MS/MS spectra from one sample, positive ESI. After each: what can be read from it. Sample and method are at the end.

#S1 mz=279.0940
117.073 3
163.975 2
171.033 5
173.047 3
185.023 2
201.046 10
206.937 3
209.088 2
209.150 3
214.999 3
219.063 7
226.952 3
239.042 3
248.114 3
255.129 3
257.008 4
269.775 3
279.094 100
[M+H]+ of C18H15OP; best candidate, uncertain: Triphenylphosphine oxide, O=P(c1ccccc1)(c1ccccc1)c1ccccc1. tR 4.9 min.

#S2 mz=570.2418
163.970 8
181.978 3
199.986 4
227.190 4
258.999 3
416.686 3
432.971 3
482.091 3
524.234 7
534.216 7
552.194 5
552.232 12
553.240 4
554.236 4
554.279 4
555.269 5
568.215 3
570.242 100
Precursor loses H2O to 552.232, CH2O2 to 524.234. tR 3.8 min.

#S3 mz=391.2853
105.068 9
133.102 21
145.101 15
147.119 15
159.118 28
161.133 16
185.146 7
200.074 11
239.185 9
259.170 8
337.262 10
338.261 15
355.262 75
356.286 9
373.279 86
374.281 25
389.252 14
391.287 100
Small ions: 161.133 C12H17+, 145.101 C11H13+, 133.102 C10H13+. tR 4.9 min.

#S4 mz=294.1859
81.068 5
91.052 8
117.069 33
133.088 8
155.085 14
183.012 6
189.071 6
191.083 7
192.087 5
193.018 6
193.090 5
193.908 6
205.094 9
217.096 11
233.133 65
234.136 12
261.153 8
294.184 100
[M+H]+ of C20H23NO; best candidate, uncertain: Amitriptylinoxide, C[N+](C)([O-])CCC=C1c2ccccc2CCc2ccccc21. Likely class: Dibenzocycloheptenes. (p = 0.58). tR 4.5 min.
Peak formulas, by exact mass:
- 117.069: C9H9+
- 155.085: C12H11+
- 233.133: C18H17+ (C2H7NO lost)
- 294.184: C20H24NO+ (precursor)
Chance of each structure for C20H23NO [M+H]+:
- Amitriptylinoxide, C[N+](C)([O-])CCC=C1c2ccccc2CCc2ccccc21, p=58%
- CON(C)CCC=C1c2ccccc2CCc2ccccc21, p=10%
- Levoprotiline, CNCC(O)CC12CCC(c3ccccc31)c1ccccc12, p=4%
- CN(CO)CCC=C1c2ccccc2CCc2ccccc21, p=3%
- none of these, p=25%

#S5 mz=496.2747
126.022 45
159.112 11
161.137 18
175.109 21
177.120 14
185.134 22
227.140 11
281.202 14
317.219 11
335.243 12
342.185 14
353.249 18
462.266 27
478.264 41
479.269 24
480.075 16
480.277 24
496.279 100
Precursor loses H2O to 478.264. tR 3.9 min.

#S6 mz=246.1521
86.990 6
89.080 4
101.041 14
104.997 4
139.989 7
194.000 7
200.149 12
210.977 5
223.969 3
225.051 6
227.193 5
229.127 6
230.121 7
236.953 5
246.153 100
Likely formula C12H23NO2S ([M+H]+, ion C12H24NO2S+). tR 4.4 min.

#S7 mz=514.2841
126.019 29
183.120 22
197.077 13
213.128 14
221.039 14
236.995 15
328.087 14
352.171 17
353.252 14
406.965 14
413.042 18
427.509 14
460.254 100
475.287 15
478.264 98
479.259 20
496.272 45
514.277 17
Ion formula probably C26H44NO7S+. tR 4.1 min.

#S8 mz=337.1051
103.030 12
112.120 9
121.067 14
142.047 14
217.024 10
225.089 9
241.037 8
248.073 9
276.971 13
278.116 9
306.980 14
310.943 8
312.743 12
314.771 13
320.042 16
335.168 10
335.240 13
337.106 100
Ion formula probably C18H18NaO5+. This scan alone may not settle the call. tR 4.4 min.

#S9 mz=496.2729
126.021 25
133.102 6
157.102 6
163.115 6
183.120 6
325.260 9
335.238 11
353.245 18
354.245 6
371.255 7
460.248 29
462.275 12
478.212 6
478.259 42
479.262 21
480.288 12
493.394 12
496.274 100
Likely formula C26H41NO6S ([M+H]+, ion C26H42NO6S+). tR 3.7 min.

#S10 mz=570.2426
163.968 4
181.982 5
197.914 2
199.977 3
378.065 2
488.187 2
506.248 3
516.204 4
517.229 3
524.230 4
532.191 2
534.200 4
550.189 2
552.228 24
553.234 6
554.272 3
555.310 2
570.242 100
Unassigned. tR 3.7 min.

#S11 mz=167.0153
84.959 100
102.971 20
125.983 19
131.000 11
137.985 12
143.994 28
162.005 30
Reads as manganese adduct ion (MnC6H10NO+). (p = 0.63). tR 5.3 min.

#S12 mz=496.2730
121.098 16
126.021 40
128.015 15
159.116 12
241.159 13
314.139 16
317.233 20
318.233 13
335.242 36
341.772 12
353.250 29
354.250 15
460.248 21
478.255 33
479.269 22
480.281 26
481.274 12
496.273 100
Likely formula C26H41NO6S ([M+H]+, ion C26H42NO6S+). tR 3.8 min.

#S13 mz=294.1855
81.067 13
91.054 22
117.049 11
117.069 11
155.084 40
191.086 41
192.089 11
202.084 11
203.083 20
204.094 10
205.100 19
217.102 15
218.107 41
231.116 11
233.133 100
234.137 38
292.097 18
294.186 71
Ion formula probably C20H24NO+. This scan alone may not settle the call. tR 4.5 min.

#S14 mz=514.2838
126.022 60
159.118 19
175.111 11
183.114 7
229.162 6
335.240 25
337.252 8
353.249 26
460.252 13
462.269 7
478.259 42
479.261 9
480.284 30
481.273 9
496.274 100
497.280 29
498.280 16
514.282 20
Likely formula C26H43NO7S ([M+H]+, ion C26H44NO7S+). Likely class: Steroids and steroid derivatives. (p = 0.84). tR 3.8 min.
Peak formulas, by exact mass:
- 126.022: C2H8NO3S+
- 175.111: C12H15O+
- 229.162: C13H25OS+
- 335.240: C21H35OS+
- 337.252: C24H33O+
- 460.252: C26H38NO4S+ (3 H2O lost)
- 496.274: C26H42NO6S+ (H2O lost)
Chance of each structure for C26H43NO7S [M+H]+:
- CC(CCC(=O)NCCS(=O)(=O)O)C1CCC2C3C(=O)C(O)C4CC(O)CCC4(C)C3CCC12C (in silico), p=11%
- 7-oxo-taurodeoxycholate, CC(CCC(=O)NCCS(=O)(=O)O)C1CCC2C3C(=O)CC4CC(O)CCC4(C)C3CC(O)C12C, p=9%
- none of these, p=80%

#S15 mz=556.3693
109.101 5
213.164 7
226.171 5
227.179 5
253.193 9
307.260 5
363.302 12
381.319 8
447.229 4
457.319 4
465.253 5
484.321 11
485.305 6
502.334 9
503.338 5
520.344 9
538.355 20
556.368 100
Small ions: 109.101 C8H13+. tR 4.9 min.

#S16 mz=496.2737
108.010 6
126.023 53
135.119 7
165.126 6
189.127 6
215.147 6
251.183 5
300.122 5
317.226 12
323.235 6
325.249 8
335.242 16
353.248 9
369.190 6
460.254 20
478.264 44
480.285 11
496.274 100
Likely formula C26H41NO6S ([M+H]+, ion C26H42NO6S+). Likely class: Steroids and steroid derivatives. (p = 0.71). tR 3.8 min.
Peak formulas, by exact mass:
- 126.023: C2H8NO3S+
- 189.127: C13H17O+
- 215.147: C12H23OS+
- 251.183: C16H27S+
- 317.226: C24H29+
- 335.242: C17H35O6+
- 353.248: C24H33O2+
- 478.264: C26H40NO5S+ (H2O lost)
- 496.274: C26H42NO6S+ (precursor)
Chance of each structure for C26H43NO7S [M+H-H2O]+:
- 7-oxo-taurodeoxycholate, CC(CCC(=O)NCCS(=O)(=O)O)C1CCC2C3C(=O)CC4CC(O)CCC4(C)C3CC(O)C12C, p=14%
- none of these, p=86%

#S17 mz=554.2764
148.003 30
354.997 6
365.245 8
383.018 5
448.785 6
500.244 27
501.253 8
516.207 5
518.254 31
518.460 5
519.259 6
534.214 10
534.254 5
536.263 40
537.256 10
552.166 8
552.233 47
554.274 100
Likely formula C26H45NO8S ([M+Na]+, ion C26H45NNaO8S+). Likely class: Steroids and steroid derivatives. This ion alone may not settle the call. (p = 0.75). tR 3.8 min.
Peak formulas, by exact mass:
- 501.253: C25H41O8S+ (CH4NNa lost)
- 536.263: C26H43NNaO7S+ (H2O lost)
- 554.274: C26H45NNaO8S+ (precursor)

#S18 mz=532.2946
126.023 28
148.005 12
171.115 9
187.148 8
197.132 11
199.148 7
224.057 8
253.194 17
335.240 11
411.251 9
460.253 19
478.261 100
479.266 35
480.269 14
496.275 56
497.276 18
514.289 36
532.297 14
Tentatively CC(CC(O)C(=O)NCCS(=O)(=O)O)C1CCC2C3C(O)CC4CC(O)CCC4(C)C3CC(O)C12C or a related isomer (C26H45NO8S, [M+H]+). Likely class: Steroids and steroid derivatives. (p = 0.51). tR 3.7 min.
Peak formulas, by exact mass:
- 126.023: C2H8NO3S+
- 187.148: C14H19+
- 197.132: C15H17+
- 199.148: C15H19+
- 253.194: C19H25+
- 335.240: C21H35OS+
- 460.253: C26H38NO4S+ (H8O4 lost)
- 478.261: C26H40NO5S+ (3 H2O lost)
- 532.297: C26H46NO8S+ (precursor)
Chance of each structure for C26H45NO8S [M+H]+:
- CC(CC(O)C(=O)NCCS(=O)(=O)O)C1CCC2C3C(O)CC4CC(O)CCC4(C)C3CC(O)C12C, p=16%
- CC(CC(O)C(=O)NCCS(=O)(=O)O)C1CC(O)C2C3C(O)CC4CC(O)CCC4(C)C3CCC12C, p=3%
- none of these, p=81%

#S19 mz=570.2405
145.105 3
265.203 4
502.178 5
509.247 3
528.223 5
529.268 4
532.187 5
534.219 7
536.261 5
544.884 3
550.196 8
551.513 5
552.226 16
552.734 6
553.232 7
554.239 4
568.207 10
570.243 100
Precursor loses 2 H2O to 534.219, C5H8 to 502.178. tR 3.7 min.

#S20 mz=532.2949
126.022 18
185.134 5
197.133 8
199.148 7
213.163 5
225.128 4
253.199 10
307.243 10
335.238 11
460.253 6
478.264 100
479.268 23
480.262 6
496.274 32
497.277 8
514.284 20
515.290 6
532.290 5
Tentatively CC(CC(O)C(=O)NCCS(=O)(=O)O)C1CCC2C3C(O)CC4CC(O)CCC4(C)C3CC(O)C12C or a related isomer (C26H45NO8S, [M+H]+). (p = 0.51). tR 3.7 min.
Peak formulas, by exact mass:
- 126.022: C2H8NO3S+
- 197.133: C15H17+
- 199.148: C15H19+
- 213.163: C16H21+
- 225.128: C16H17O+
- 253.199: C16H29S+
- 307.243: C23H31+
- 335.238: C24H31O+
- 478.264: C26H40NO5S+ (3 H2O lost)
- 480.262: C22H42NO8S+ (C4H4 lost)
- 496.274: C26H42NO6S+ (2 H2O lost)
- 514.284: C26H44NO7S+ (H2O lost)
- 532.290: C26H46NO8S+ (precursor)
Chance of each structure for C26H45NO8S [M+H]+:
- CC(CC(O)C(=O)NCCS(=O)(=O)O)C1CCC2C3C(O)CC4CC(O)CCC4(C)C3CC(O)C12C, p=16%
- CC(CC(O)C(=O)NCCS(=O)(=O)O)C1CC(O)C2C3C(O)CC4CC(O)CCC4(C)C3CCC12C, p=3%
- none of these, p=81%

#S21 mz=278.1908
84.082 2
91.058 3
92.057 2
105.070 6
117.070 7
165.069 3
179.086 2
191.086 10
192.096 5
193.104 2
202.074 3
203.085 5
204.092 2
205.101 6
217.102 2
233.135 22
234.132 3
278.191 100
Ion formula C20H24N+; adduct and structure open. This scan alone may not settle the call. tR 4.4 min.

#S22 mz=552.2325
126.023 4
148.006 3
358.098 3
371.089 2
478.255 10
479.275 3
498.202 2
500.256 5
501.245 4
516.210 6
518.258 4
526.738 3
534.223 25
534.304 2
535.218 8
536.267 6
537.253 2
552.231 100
Precursor loses H2O to 534.223, 2 H2O to 516.210. tR 3.7 min.

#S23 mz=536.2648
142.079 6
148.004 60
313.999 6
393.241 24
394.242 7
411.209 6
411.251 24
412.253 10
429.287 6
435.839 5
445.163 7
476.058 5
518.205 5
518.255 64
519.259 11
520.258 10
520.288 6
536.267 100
Likely formula C26H43NO7S ([M+Na]+, ion C26H43NNaO7S+). Likely class: Steroids and steroid derivatives. This ion alone may not settle the call. (p = 0.76). tR 3.8 min.
Peak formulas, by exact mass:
- 411.251: C24H36NaO4+
- 518.255: C26H41NNaO6S+ (H2O lost)
- 536.267: C26H43NNaO7S+ (precursor)

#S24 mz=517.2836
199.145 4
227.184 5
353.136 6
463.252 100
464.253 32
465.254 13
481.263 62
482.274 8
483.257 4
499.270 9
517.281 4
Precursor loses 2 H2O to 481.263, 3 H2O to 463.252. tR 4.7 min.

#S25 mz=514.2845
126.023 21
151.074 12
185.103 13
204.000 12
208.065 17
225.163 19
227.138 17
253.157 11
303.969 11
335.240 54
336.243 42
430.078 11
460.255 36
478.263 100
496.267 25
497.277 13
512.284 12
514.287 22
Ion formula C26H44NO7S+; adduct and structure open. tR 4.0 min.

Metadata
Organism or sample type: Mus musculus
MS platform: Bruker impact HD (Q-TOF)
Sample metadata: material: fetal intestine; time: embryonic day 17.5
Project: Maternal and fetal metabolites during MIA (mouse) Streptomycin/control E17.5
